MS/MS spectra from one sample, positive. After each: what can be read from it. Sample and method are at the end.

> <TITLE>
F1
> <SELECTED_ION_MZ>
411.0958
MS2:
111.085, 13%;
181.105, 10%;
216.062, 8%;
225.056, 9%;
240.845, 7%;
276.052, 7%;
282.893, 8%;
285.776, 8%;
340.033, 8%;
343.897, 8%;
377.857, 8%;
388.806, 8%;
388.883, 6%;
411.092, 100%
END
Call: Best ion formula, uncertain: C20H15F3N2NaO3+. This ion alone may not settle the call. RT 5.2 min.

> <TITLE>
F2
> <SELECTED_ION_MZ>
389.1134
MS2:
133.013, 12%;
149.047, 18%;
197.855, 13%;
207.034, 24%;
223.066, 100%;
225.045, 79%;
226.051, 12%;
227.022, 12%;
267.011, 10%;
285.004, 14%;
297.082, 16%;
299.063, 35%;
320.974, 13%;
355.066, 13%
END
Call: Best ion formula, uncertain: C20H16F3N2O3+. A better scan would help confirm this. RT 5.2 min.
Annotated peaks: 355.066: C19H10F3N2O2+

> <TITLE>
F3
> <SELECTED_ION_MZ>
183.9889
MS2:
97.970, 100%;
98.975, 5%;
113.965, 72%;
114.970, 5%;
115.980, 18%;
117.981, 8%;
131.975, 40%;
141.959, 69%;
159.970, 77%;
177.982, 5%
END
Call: Reads as inorganic or metal-containing ion. RT 15.0 min.

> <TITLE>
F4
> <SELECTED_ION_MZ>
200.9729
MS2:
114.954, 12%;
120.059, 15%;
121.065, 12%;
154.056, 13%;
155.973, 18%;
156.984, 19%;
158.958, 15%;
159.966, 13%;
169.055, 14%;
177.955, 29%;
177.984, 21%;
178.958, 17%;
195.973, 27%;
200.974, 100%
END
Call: Mass differences fit CO2 to 156.984. RT 8.9 min.

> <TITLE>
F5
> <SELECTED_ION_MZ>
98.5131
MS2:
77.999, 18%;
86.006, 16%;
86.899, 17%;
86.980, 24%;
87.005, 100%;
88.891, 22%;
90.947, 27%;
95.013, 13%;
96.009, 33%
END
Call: No confident match or formula. RT 2.2 min.

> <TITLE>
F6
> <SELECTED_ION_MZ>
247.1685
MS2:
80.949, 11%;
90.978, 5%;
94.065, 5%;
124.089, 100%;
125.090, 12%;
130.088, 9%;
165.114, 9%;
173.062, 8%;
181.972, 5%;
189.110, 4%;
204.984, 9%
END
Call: Best ion formula, uncertain: C12H19N6+. A better scan would help confirm this. Much of the strong signal is not assigned to this ion. RT 13.8 min.

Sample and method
MS platform: maXis
Sample metadata: run type: blank
Data set: CalTech murine model autism study
Accession: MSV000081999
